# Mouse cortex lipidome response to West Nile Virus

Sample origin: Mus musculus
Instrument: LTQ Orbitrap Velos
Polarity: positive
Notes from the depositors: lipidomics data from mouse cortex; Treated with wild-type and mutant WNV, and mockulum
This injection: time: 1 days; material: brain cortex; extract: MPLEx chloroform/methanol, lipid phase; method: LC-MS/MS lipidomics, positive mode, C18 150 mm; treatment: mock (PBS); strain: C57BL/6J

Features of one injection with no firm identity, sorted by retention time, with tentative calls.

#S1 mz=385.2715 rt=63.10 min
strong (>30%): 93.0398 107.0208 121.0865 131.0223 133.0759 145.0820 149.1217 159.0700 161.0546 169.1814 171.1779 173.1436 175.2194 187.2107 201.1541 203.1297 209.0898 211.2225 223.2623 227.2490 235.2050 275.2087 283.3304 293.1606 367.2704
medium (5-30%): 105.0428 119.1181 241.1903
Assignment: Ion formula C25H37O3+; adduct and structure open. A better scan would help confirm this. Much of the strong signal is not assigned to this ion.

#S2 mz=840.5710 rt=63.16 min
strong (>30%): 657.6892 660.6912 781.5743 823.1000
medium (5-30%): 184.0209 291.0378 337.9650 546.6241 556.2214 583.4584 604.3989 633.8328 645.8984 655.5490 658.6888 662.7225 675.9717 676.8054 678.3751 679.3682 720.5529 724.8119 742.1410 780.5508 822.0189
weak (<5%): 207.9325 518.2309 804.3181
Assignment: Best ion formula, uncertain: C46H83NO10P+.

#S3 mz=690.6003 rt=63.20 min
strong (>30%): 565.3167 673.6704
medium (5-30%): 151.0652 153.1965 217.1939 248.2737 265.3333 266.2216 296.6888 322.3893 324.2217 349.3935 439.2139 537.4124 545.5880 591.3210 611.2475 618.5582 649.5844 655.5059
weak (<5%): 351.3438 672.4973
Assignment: Ion formula C43H80NO5+; adduct and structure open. A better scan would help confirm this.

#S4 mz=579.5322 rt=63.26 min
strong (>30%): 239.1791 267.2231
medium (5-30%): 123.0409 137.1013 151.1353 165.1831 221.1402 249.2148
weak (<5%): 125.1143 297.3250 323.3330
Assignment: Ion formula C37H71O4+; adduct and structure open. A better scan would help confirm this.

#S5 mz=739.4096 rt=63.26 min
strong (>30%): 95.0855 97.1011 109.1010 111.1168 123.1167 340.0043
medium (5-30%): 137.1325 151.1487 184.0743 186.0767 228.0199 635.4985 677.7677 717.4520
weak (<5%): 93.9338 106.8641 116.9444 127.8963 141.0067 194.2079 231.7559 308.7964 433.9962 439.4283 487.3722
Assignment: Fragments with one fitting formula: 151.1487 C11H19+, 137.1325 C10H17+, 123.1167 C9H15+, 111.1168 C8H15+, 109.1010 C8H13+, 97.1011 C7H13+, 95.0855 C7H11+.

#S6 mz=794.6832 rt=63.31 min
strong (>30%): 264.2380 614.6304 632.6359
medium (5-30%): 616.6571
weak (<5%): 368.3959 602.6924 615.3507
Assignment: Ion formula C48H92NO7+; adduct and structure open. A better scan would help confirm this.

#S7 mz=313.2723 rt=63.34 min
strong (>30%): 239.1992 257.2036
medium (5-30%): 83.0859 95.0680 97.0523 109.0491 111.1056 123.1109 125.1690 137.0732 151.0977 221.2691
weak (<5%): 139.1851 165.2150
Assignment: Fragments with one fitting formula: 109.0491 C3H9O4+, 83.0859 C6H11+.

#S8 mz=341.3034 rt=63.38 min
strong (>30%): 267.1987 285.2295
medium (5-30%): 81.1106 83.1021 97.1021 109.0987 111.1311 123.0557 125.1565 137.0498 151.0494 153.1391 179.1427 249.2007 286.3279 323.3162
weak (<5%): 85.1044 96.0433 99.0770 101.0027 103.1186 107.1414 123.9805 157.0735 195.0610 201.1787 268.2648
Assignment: Ion formula C21H41O3+; adduct and structure open. A better scan would help confirm this.

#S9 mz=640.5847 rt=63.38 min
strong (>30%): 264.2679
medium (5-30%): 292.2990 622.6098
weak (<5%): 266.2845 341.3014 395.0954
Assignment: A weak lead: Cer 39:1;O4, C39H77NO5, [M+H]+.
Annotated peaks: 264.2679 = C18H34N+; 292.2990 = C20H38N+

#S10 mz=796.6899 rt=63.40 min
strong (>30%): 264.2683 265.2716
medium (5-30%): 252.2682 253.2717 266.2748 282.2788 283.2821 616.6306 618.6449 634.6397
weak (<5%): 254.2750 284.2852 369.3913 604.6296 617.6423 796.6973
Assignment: Best ion formula, uncertain: C48H92NO7+. The selected precursor is its M+2 isotope peak.

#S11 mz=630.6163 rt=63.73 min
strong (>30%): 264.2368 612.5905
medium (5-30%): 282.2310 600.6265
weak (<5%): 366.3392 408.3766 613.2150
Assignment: Ion formula C42H80NO2+; adduct and structure open. A better scan would help confirm this. Much of the strong signal is not assigned to this ion.

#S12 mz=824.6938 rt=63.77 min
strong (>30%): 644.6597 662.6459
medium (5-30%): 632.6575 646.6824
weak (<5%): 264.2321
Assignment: Ion formula C49H94NO8+; adduct and structure open. A better scan would help confirm this.

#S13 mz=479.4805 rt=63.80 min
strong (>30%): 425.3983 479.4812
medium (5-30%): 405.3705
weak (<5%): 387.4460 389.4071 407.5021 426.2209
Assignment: Best ion formula, uncertain: C32H63O2+. A better scan would help confirm this. Much of the strong signal is not assigned to this ion.

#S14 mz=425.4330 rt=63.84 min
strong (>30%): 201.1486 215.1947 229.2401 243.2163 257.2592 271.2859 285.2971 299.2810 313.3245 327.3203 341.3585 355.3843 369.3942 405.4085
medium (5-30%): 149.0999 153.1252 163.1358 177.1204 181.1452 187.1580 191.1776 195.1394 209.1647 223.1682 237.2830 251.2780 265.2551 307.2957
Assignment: Ion formula C28H57O2+; adduct and structure open. A better scan would help confirm this. Much of the strong signal is not assigned to this ion.

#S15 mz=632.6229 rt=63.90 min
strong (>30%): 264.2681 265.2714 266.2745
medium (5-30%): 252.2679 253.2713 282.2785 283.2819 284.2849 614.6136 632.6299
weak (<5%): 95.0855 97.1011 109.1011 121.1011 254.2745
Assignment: Best ion formula, uncertain: C42H80NO2+. The selected precursor is its M+2 isotope peak.

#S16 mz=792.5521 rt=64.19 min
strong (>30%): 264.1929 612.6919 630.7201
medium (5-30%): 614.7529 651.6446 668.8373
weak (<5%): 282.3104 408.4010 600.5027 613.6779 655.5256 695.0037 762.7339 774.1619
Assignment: Ion formula C45H79NO8P+; adduct and structure open. A better scan would help confirm this. Much of the strong signal is not assigned to this ion.

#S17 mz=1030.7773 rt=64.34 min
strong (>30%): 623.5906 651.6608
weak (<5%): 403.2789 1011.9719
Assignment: Best ion formula, uncertain: C61H109NO9P+. A better scan would help confirm this.
Annotated peaks: 651.6608 = C43H87O3+

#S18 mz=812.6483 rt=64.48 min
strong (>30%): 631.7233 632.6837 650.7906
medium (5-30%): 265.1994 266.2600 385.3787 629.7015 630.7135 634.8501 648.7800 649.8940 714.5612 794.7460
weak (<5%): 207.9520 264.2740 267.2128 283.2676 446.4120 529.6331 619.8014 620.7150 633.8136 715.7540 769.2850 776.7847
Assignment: Ion formula C47H91NO7P+; adduct and structure open. A better scan would help confirm this.

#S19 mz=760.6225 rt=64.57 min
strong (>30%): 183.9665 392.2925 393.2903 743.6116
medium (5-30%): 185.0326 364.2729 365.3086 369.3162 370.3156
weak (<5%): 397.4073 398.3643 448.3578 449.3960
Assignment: C43H87NO7P+; most likely C43H86NO7P as [M+H]+. No structure assigned. A better scan would help confirm this.
Annotated peaks: 369.3162 = C26H41O+
